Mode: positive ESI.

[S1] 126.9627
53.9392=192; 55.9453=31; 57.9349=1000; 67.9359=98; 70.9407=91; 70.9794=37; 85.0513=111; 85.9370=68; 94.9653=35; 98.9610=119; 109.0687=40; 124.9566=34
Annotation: Likely inorganic or metal-containing ion. Eluted at 21.3 min.

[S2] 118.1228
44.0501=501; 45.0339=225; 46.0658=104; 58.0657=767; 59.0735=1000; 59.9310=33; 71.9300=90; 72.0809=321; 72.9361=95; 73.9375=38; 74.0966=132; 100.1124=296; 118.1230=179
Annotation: [M+H]+ of C6H15NO, probably N,N-Diethylethanolamine, CCN(CC)CCO. Likely class: Organonitrogen compounds. Eluted at 21.3 min.
Peak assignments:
44.0501 C2H6N+ (C4H10O lost)
45.0339 C2H5O+ (C4H11N lost)
46.0658 C2H8N+ (C4H8O lost)
58.0657 C3H8N+ (C3H8O lost)
72.0809 C4H10N+ (C2H6O lost)
74.0966 C4H12N+ (C2H4O lost)
100.1124 C6H14N+ (H2O lost)
118.1230 C6H16NO+ precursor
Possible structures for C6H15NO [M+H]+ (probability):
N,N-Diethylethanolamine, CCN(CC)CCO: 0.80
other: 0.20

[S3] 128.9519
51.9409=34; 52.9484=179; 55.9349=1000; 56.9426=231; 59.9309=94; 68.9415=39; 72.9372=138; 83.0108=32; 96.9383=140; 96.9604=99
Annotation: Likely inorganic or metal-containing ion. Eluted at 21.4 min.

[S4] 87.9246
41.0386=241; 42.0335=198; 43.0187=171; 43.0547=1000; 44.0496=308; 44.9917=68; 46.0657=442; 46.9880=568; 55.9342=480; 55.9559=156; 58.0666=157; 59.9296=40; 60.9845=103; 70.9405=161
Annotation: Unknown. Eluted at 21.4 min.

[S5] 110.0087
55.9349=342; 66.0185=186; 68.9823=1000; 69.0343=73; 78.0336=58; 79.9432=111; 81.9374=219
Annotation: Likely inorganic or metal-containing ion. Eluted at 21.4 min.

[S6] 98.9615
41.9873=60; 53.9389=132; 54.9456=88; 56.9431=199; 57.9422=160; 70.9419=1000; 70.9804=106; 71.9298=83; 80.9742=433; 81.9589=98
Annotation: Likely inorganic or metal-containing ion. Eluted at 21.5 min.

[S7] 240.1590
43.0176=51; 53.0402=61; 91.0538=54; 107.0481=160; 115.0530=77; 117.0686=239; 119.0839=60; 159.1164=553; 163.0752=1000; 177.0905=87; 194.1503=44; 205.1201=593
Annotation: [M+NH4]+ of C13H18O3; best candidate, uncertain: 2-Hydroxyibuprofen, CC(C(=O)O)c1ccc(CC(C)(C)O)cc1. Eluted at 21.7 min.
Peak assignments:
43.0176 C2H3O+
91.0538 C7H7+
107.0481 C7H7O+
115.0530 C9H7+
117.0686 C9H9+
159.1164 C12H15+ (CH7NO3 lost)
163.0752 C10H11O2+ (C3H11NO lost)
177.0905 C11H13O2+ (C2H9NO lost)
Possible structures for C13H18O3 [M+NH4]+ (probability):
2-Hydroxyibuprofen, CC(C(=O)O)c1ccc(CC(C)(C)O)cc1: 0.65
3-Hydroxyibuprofen, CC(CO)Cc1ccc(C(C)C(=O)O)cc1: 0.04
1-Hydroxyibuprofen, CC(C(=O)O)c1ccc(C(O)C(C)C)cc1: 0.04
other: 0.27

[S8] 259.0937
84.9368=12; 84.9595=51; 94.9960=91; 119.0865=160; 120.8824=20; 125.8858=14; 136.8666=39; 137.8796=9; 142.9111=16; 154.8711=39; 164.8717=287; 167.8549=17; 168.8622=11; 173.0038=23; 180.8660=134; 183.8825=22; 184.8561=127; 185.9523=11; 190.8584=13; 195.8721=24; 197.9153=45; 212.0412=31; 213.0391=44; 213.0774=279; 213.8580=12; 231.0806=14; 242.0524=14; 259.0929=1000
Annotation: The ion is C13H16NaO4+. Another ion of the same compound would help confirm this. Eluted at 21.7 min.

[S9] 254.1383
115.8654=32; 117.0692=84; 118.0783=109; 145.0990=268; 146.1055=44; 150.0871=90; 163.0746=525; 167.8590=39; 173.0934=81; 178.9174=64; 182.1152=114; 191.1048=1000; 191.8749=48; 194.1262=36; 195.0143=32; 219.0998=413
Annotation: Precursor loses H2O + NH3 to 219.0998, C3H9NO2 to 163.0746. Eluted at 21.8 min.

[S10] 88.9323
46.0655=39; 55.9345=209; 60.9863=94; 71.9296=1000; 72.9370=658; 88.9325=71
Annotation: Likely inorganic or metal-containing ion. Eluted at 21.8 min.

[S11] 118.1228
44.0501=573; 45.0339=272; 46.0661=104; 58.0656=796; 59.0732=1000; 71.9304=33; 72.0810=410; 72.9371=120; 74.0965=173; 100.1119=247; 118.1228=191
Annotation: [M+H]+ of C6H15NO, probably N,N-Diethylethanolamine, CCN(CC)CCO. Eluted at 21.9 min.
Peak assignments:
44.0501 C2H6N+ (C4H10O lost)
45.0339 C2H5O+ (C4H11N lost)
46.0661 C2H8N+ (C4H8O lost)
58.0656 C3H8N+ (C3H8O lost)
72.0810 C4H10N+ (C2H6O lost)
74.0965 C4H12N+ (C2H4O lost)
100.1119 C6H14N+ (H2O lost)
118.1228 C6H16NO+ precursor
Possible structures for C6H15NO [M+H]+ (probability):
N,N-Diethylethanolamine, CCN(CC)CCO: 0.80
other: 0.20

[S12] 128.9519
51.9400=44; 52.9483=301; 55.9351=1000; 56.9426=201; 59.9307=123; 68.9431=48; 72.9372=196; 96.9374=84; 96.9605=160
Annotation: Likely inorganic or metal-containing ion. Eluted at 22.0 min.

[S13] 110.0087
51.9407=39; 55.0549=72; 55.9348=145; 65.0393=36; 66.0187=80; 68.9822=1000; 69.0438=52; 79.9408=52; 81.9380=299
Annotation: Likely inorganic or metal-containing ion. Eluted at 22.0 min.

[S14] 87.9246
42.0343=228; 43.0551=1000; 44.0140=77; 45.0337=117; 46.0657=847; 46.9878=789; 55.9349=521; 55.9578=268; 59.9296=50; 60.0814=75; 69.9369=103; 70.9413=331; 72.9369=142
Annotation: Not annotated. Eluted at 22.0 min.

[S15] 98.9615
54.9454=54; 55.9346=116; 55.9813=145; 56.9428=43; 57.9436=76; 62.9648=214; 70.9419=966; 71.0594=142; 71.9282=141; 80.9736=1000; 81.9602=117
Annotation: Likely inorganic or metal-containing ion. Eluted at 22.2 min.

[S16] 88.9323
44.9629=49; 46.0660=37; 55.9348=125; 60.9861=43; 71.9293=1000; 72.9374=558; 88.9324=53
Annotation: Likely inorganic or metal-containing ion. Eluted at 22.4 min.

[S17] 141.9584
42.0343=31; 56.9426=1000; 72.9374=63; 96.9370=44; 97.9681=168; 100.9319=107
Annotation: Likely inorganic or metal-containing ion. Eluted at 22.4 min.

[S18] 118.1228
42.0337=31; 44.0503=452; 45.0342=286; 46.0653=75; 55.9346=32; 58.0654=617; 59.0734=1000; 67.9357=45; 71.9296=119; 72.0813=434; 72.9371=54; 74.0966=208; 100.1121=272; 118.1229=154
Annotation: [M+H]+ of C6H15NO, probably N,N-Diethylethanolamine, CCN(CC)CCO. Likely class: Organonitrogen compounds. Eluted at 22.4 min.
Peak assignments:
44.0503 C2H6N+ (C4H10O lost)
45.0342 C2H5O+ (C4H11N lost)
46.0653 C2H8N+ (C4H8O lost)
58.0654 C3H8N+ (C3H8O lost)
72.0813 C4H10N+ (C2H6O lost)
74.0966 C4H12N+ (C2H4O lost)
100.1121 C6H14N+ (H2O lost)
118.1229 C6H16NO+ precursor
Possible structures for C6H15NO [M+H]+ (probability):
N,N-Diethylethanolamine, CCN(CC)CCO: 0.80
other: 0.20

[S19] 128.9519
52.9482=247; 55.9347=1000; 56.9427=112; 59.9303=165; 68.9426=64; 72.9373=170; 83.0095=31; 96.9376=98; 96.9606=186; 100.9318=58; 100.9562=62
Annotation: Likely inorganic or metal-containing ion. Eluted at 22.5 min.

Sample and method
Sample origin: Homo sapiens
Acquired on: 6545 Q-TOF LC/MS
Data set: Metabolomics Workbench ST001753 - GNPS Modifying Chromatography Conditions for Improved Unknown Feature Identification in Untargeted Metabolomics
Keywords: GNPS
